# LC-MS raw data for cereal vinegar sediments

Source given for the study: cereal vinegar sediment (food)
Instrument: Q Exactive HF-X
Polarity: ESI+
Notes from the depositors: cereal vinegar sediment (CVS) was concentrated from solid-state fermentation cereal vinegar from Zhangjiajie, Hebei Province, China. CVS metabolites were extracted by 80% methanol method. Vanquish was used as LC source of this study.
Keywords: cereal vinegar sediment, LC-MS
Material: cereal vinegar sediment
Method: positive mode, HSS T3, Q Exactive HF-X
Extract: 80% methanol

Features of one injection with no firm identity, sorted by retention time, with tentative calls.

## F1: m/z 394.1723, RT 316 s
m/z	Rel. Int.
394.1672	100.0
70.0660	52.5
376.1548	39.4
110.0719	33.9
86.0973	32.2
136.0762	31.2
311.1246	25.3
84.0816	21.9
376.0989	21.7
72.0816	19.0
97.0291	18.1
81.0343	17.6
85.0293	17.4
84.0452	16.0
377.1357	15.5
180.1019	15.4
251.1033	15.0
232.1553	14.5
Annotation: Losses from the precursor: C12H20O10 to 70.0660. Fragments with one fitting formula: 136.0762 C8H10NO+, 110.0719 C5H8N3+, 97.0291 C5H5O2+, 86.0973 C5H12N+, 85.0293 C4H5O2+, 84.0816 C5H10N+, 84.0452 C4H6NO+, 81.0343 C5H5O+, 72.0816 C4H10N+, 70.0660 C4H8N+. Commonly read as 136.0762 (tyrosine immonium), 110.0719 (histidine immonium), 86.0973 (leucine or isoleucine immonium), though other structures fit.

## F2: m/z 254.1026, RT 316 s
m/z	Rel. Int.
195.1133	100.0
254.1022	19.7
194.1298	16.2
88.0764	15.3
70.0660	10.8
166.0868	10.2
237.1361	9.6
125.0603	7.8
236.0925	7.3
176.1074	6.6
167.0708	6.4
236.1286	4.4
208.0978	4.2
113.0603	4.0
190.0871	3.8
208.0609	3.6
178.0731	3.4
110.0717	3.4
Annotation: Ion formula C12H16NO5+; adduct and structure open. A better scan would help confirm this.

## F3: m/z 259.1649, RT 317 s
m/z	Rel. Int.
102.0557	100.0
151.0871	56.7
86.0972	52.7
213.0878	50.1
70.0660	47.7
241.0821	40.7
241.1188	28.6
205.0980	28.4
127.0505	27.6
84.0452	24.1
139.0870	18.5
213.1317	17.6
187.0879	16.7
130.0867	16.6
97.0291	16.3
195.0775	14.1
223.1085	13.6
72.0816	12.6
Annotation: C12H23N2O4+; most likely C12H22N2O4 as [M+H]+. No structure assigned. Class: Carboxylic acids and derivatives.
Fragment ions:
- 139.0870 C7H11N2O+
- 130.0867 C6H12NO2+
- 127.0505 C5H7N2O2+
- 102.0557 C4H8NO2+
- 97.0291 C5H5O2+
- 86.0972 C5H12N+
- 84.0452 C4H6NO+
- 72.0816 C4H10N+
- 70.0660 C4H8N+
Possible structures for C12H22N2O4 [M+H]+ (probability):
- 0.18 N6-Cyclopentyloxycarbon-yl-lysine (Cyc), NC(CCCCNC(=O)OC1CCCC1)C(=O)O
- 0.82 none of these

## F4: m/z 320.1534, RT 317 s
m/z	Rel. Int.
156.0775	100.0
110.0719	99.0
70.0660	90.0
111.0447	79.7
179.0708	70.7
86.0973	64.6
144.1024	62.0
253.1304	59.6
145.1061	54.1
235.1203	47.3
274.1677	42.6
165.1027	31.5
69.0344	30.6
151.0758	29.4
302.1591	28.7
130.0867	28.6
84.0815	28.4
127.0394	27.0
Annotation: Fragments with one fitting formula: 165.1027 C9H13N2O+, 144.1024 C7H14NO2+, 130.0867 C6H12NO2+, 127.0394 C6H7O3+, 111.0447 C6H7O2+, 110.0719 C5H8N3+, 86.0973 C5H12N+, 84.0815 C5H10N+, 70.0660 C4H8N+, 69.0344 C4H5O+. Commonly read as 110.0719 (histidine immonium), 86.0973 (leucine or isoleucine immonium), 84.0815 (lysine or pipecolate immonium), though other structures fit.

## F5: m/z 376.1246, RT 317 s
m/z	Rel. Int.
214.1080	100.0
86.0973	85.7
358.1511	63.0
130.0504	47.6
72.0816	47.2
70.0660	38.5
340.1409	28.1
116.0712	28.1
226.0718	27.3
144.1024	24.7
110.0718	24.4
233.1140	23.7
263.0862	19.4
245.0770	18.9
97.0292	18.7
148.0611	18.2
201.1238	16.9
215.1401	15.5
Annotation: Fragments with one fitting formula: 148.0611 C5H10NO4+, 144.1024 C7H14NO2+, 130.0504 C5H8NO3+, 116.0712 C5H10NO2+, 110.0718 C5H8N3+, 97.0292 C5H5O2+, 86.0973 C5H12N+, 72.0816 C4H10N+, 70.0660 C4H8N+. Commonly read as 110.0718 (histidine immonium), 86.0973 (leucine or isoleucine immonium), 70.0660 (proline immonium), though other structures fit.

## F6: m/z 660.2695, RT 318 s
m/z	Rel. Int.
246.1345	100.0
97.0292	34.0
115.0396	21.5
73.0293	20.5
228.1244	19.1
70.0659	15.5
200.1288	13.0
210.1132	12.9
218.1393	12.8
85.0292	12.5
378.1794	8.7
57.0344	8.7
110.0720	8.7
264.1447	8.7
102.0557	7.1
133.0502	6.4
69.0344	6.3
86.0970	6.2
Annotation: Fragments with one fitting formula: 133.0502 C5H9O4+, 115.0396 C5H7O3+, 110.0720 C5H8N3+, 102.0557 C4H8NO2+, 97.0292 C5H5O2+, 86.0970 C5H12N+, 85.0292 C4H5O2+, 73.0293 C3H5O2+, 70.0659 C4H8N+, 69.0344 C4H5O+. Commonly read as 70.0659 (proline immonium), though other structures fit.

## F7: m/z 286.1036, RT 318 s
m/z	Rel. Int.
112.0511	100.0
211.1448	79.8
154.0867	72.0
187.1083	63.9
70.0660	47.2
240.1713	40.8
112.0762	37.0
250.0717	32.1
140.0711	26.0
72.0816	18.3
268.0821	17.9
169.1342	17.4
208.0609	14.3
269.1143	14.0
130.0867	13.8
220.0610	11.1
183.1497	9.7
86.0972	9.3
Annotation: Fragments with one fitting formula: 154.0867 C8H12NO2+, 140.0711 C7H10NO2+, 130.0867 C6H12NO2+, 112.0762 C6H10NO+, 112.0511 C4H6N3O+, 86.0972 C5H12N+, 72.0816 C4H10N+, 70.0660 C4H8N+. Commonly read as 70.0660 (proline immonium), though other structures fit.

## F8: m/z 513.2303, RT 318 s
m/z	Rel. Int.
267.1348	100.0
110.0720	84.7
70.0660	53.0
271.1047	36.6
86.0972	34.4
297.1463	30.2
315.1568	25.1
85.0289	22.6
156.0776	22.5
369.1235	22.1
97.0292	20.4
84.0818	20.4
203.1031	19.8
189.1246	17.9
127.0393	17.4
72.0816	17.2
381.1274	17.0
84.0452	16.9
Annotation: Losses from the precursor: C12H20O10 to 189.1246. Fragments with one fitting formula: 156.0776 C6H10N3O2+, 127.0393 C6H7O3+, 110.0720 C5H8N3+, 97.0292 C5H5O2+, 86.0972 C5H12N+, 85.0289 C4H5O2+, 84.0818 C5H10N+, 84.0452 C4H6NO+, 72.0816 C4H10N+, 70.0660 C4H8N+. Commonly read as 110.0720 (histidine immonium), 86.0972 (leucine or isoleucine immonium), 84.0818 (lysine or pipecolate immonium), though other structures fit. Candidate ion formulas, none certain: C21H33N6O9+ (score 0.09, explains 92%).

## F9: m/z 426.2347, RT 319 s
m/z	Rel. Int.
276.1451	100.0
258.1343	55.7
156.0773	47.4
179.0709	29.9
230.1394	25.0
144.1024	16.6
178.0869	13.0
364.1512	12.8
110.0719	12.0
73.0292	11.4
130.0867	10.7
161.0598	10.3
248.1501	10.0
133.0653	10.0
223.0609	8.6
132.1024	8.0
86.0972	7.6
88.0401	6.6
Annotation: Fragments with one fitting formula: 156.0773 C6H10N3O2+, 144.1024 C7H14NO2+, 132.1024 C6H14NO2+, 130.0867 C6H12NO2+, 110.0719 C5H8N3+, 88.0401 C3H6NO2+, 86.0972 C5H12N+, 73.0292 C3H5O2+. Candidate ion formulas, none certain: C19H32N5O6+ (score 0.19, explains 86%).

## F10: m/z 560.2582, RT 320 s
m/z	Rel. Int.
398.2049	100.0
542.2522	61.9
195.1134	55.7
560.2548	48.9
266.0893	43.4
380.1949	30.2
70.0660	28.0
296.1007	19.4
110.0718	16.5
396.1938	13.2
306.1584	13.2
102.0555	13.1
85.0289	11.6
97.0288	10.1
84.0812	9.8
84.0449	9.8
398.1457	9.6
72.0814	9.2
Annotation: Fragments with one fitting formula: 110.0718 C5H8N3+, 102.0555 C4H8NO2+, 97.0288 C5H5O2+, 85.0289 C4H5O2+, 84.0812 C5H10N+, 84.0449 C4H6NO+, 72.0814 C4H10N+, 70.0660 C4H8N+. Commonly read as 110.0718 (histidine immonium), 70.0660 (proline immonium), though other structures fit.

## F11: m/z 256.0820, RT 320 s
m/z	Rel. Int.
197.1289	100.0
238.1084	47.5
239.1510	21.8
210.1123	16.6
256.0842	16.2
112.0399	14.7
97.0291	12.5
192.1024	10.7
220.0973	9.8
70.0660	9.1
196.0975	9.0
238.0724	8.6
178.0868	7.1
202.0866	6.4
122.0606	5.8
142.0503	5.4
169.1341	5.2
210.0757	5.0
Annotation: Ion formula C11H14NO6+; adduct and structure open. A better scan would help confirm this.

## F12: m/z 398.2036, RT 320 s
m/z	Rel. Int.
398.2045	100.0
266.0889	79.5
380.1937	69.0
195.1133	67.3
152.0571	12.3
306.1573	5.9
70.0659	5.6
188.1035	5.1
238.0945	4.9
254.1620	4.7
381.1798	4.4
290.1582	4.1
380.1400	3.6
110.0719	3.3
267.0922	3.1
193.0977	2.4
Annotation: Tentative composition C17H28N5O6+. The call may need more than this one scan.
Fragment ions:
- 398.2045 C17H28N5O6+ precursor
- 381.1798 C17H25N4O6+
- 380.1937 C17H26N5O5+
- 306.1573 C14H20N5O3+
- 266.0889 C10H12N5O4+
- 238.0945 C9H12N5O3+
- 195.1133 C10H15N2O2+
- 188.1035 C7H14N3O3+
- 152.0571 C5H6N5O+
- 110.0719 C5H8N3+
- 70.0659 C4H8N+

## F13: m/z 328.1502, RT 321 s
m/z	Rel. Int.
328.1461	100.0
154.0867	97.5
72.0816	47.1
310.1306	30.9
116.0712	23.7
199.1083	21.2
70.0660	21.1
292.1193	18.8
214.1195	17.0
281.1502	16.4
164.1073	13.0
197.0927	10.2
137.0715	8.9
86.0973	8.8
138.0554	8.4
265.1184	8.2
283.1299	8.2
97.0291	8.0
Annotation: Losses from the precursor: C5H7NO3 to 199.1083. Fragments with one fitting formula: 154.0867 C8H12NO2+, 138.0554 C7H8NO2+, 137.0715 C7H9N2O+, 116.0712 C5H10NO2+, 97.0291 C5H5O2+, 86.0973 C5H12N+, 72.0816 C4H10N+, 70.0660 C4H8N+. Commonly read as 70.0660 (proline immonium), though other structures fit.

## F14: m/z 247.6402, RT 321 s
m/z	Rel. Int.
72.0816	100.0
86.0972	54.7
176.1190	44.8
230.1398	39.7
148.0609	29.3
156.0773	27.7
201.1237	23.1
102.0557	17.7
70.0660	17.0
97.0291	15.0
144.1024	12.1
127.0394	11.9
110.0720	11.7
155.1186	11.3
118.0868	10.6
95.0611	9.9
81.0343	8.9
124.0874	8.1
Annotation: Unassigned.

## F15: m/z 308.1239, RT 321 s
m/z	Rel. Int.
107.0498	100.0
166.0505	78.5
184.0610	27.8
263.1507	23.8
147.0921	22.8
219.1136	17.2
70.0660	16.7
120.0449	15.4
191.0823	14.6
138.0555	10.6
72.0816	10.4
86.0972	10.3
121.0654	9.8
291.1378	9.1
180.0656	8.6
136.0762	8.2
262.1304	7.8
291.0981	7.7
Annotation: Candidate ion formulas, none certain: C14H18N3O5+ (score 0.89, explains 80%). The first would be C14H17N3O5 as [M+H]+. Assuming C14H18N3O5+: main product ions: 291.0981 C14H15N2O5+, 219.1136 C12H15N2O2+, 191.0823 C10H11N2O2+, 184.0610 C8H10NO4+, 180.0656 C9H10NO3+, 166.0505 C8H8NO3+, 147.0921 C9H11N2+, 138.0555 C7H8NO2+, 136.0762 C8H10NO+, 121.0654 C8H9O+, 120.0449 C7H6NO+, 107.0498 C7H7O+, 86.0972 C5H12N+, 72.0816 C4H10N+, 70.0660 C4H8N+.

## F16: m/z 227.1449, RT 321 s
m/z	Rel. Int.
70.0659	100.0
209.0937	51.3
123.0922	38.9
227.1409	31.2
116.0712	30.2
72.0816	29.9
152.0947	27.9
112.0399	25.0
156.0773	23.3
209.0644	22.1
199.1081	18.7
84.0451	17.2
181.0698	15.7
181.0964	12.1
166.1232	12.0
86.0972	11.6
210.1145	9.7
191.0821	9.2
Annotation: No annotation.

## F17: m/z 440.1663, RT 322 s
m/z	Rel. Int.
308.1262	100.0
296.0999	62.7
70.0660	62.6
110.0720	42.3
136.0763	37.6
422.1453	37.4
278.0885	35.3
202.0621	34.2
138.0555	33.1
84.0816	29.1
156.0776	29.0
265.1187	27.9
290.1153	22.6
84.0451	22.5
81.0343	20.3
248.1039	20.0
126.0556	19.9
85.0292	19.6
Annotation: Losses from the precursor: C5H8O4 to 308.1262. Candidate ion formulas, none certain: C19H26N3O9+ (score 0.59, explains 95%). The first would be C19H25N3O9 as [M+H]+. Assuming C19H26N3O9+: peaks explained: 308.1262 C14H18N3O5+, 296.0999 C10H18NO9+, 290.1153 C14H16N3O4+, 278.0885 C10H16NO8+, 265.1187 C13H17N2O4+, 248.1039 C12H14N3O3+, 202.0621 C10H8N3O2+, 156.0776 C6H10N3O2+, 138.0555 C7H8NO2+, 136.0763 C8H10NO+, 126.0556 C6H8NO2+, 110.0720 C5H8N3+, 85.0292 C4H5O2+, 84.0816 C5H10N+, 84.0451 C4H6NO+, 81.0343 C5H5O+, 70.0660 C4H8N+.

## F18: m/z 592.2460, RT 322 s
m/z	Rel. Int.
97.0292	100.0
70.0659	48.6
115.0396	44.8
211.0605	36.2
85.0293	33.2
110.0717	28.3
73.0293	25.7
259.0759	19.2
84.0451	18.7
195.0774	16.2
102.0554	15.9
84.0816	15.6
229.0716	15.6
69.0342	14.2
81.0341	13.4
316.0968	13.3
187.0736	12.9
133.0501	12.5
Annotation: Fragments with one fitting formula: 133.0501 C5H9O4+, 115.0396 C5H7O3+, 110.0717 C5H8N3+, 102.0554 C4H8NO2+, 97.0292 C5H5O2+, 85.0293 C4H5O2+, 84.0816 C5H10N+, 84.0451 C4H6NO+, 81.0341 C5H5O+, 73.0293 C3H5O2+, 70.0659 C4H8N+, 69.0342 C4H5O+. Commonly read as 110.0717 (histidine immonium), 84.0816 (lysine or pipecolate immonium), 84.0451 (glutamate or glutamine fragment), though other structures fit. Candidate ion formulas, none certain: C23H38N5O13+ (score 0.46, explains 96%).

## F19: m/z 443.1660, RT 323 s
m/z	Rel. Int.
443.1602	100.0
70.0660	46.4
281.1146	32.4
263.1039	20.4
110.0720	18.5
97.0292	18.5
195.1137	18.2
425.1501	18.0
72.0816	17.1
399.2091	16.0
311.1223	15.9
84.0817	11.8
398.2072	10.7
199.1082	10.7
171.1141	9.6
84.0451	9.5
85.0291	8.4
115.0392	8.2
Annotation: Losses from the precursor: C6H10O5 to 281.1146, C6H12O6 to 263.1039. Fragments with one fitting formula: 171.1141 C8H15N2O2+, 115.0392 C5H7O3+, 110.0720 C5H8N3+, 97.0292 C5H5O2+, 85.0291 C4H5O2+, 84.0817 C5H10N+, 84.0451 C4H6NO+, 72.0816 C4H10N+, 70.0660 C4H8N+. Commonly read as 110.0720 (histidine immonium), 84.0817 (lysine or pipecolate immonium), 84.0451 (glutamate or glutamine fragment), though other structures fit. Candidate ion formulas, none certain: C19H27N2O10+ (score 0.32, explains 76%).

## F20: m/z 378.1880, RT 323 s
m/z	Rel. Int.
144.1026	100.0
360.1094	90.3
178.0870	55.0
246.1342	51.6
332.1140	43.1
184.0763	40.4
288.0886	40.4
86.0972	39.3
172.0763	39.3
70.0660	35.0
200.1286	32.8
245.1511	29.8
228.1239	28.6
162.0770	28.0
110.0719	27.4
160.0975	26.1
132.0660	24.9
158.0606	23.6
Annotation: Fragments with one fitting formula: 162.0770 C6H12NO4+, 160.0975 C7H14NO3+, 144.1026 C7H14NO2+, 132.0660 C5H10NO3+, 110.0719 C5H8N3+, 86.0972 C5H12N+, 70.0660 C4H8N+. Commonly read as 110.0719 (histidine immonium), 86.0972 (leucine or isoleucine immonium), 70.0660 (proline immonium), though other structures fit.

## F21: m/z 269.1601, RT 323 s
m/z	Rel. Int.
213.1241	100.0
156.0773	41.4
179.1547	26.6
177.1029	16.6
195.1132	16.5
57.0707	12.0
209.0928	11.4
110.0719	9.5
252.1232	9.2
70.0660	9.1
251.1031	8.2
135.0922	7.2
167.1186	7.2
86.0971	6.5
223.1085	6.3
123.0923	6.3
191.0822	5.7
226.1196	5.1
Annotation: Candidate ion formulas, none certain: C12H21N4O3+ (score 0.66, explains 90%). The first would be C12H20N4O3 as [M+H]+. Assuming C12H21N4O3+: fragments: 226.1196 C10H16N3O3+, 223.1085 C11H15N2O3+, 213.1241 C10H17N2O3+, 209.0928 C10H13N2O3+, 195.1132 C10H15N2O2+, 191.0822 C10H11N2O2+, 179.1547 C11H19N2+, 177.1029 C10H13N2O+, 167.1186 C9H15N2O+, 156.0773 C6H10N3O2+, 135.0922 C8H11N2+, 123.0923 C7H11N2+, 110.0719 C5H8N3+, 86.0971 C5H12N+, 70.0660 C4H8N+, 57.0707 C4H9+.

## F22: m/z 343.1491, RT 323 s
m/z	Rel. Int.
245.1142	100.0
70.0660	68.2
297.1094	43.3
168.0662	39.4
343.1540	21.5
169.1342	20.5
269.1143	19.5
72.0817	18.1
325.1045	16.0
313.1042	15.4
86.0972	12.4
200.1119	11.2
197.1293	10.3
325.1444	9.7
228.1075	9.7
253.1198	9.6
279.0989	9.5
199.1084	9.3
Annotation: Tentative composition C15H23N2O7+. Another ion of the same compound would help confirm this.
Fragment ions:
- 343.1540 C15H23N2O7+ precursor
- 313.1042 C13H17N2O7+
- 297.1094 C13H17N2O6+
- 279.0989 C13H15N2O5+
- 269.1143 C12H17N2O5+
- 253.1198 C12H17N2O4+
- 245.1142 C10H17N2O5+
- 199.1084 C9H15N2O3+
- 197.1293 C10H17N2O2+
- 169.1342 C9H17N2O+
- 168.0662 C8H10NO3+
- 86.0972 C5H12N+
- 72.0817 C4H10N+
- 70.0660 C4H8N+

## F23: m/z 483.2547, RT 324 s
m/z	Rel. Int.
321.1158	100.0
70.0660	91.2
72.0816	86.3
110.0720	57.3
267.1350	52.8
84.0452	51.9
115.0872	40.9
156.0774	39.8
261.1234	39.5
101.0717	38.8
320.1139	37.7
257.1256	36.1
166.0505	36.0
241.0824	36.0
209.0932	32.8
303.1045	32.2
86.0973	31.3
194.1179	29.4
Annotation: Fragments with one fitting formula: 156.0774 C6H10N3O2+, 115.0872 C5H11N2O+, 110.0720 C5H8N3+, 101.0717 C4H9N2O+, 86.0973 C5H12N+, 84.0452 C4H6NO+, 72.0816 C4H10N+, 70.0660 C4H8N+. Commonly read as 110.0720 (histidine immonium), 86.0973 (leucine or isoleucine immonium), 84.0452 (glutamate or glutamine fragment), though other structures fit.

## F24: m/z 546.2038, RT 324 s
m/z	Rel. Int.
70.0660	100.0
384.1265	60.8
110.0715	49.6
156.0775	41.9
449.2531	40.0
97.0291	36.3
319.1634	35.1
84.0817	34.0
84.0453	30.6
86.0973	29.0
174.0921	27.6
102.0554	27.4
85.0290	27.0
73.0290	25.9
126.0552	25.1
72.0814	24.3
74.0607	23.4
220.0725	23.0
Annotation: Fragments with one fitting formula: 156.0775 C6H10N3O2+, 126.0552 C6H8NO2+, 110.0715 C5H8N3+, 102.0554 C4H8NO2+, 97.0291 C5H5O2+, 86.0973 C5H12N+, 85.0290 C4H5O2+, 84.0817 C5H10N+, 84.0453 C4H6NO+, 74.0607 C3H8NO+, 73.0290 C3H5O2+, 72.0814 C4H10N+, 70.0660 C4H8N+. Commonly read as 110.0715 (histidine immonium), 86.0973 (leucine or isoleucine immonium), 84.0817 (lysine or pipecolate immonium), though other structures fit. Candidate ion formulas, none certain: C21H32N5O12+ (score 0.40, explains 95%).

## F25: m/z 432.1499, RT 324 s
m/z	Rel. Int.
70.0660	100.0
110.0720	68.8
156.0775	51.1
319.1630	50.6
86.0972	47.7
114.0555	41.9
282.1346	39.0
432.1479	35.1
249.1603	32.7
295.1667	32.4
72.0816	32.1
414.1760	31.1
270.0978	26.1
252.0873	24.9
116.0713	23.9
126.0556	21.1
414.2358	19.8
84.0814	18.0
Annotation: Losses from the precursor: C6H10O5 to 270.0978, C6H12O6 to 252.0873. Fragments with one fitting formula: 156.0775 C6H10N3O2+, 126.0556 C6H8NO2+, 116.0713 C5H10NO2+, 114.0555 C5H8NO2+, 110.0720 C5H8N3+, 86.0972 C5H12N+, 84.0814 C5H10N+, 72.0816 C4H10N+, 70.0660 C4H8N+. Commonly read as 110.0720 (histidine immonium), 86.0972 (leucine or isoleucine immonium), 84.0814 (lysine or pipecolate immonium), though other structures fit.
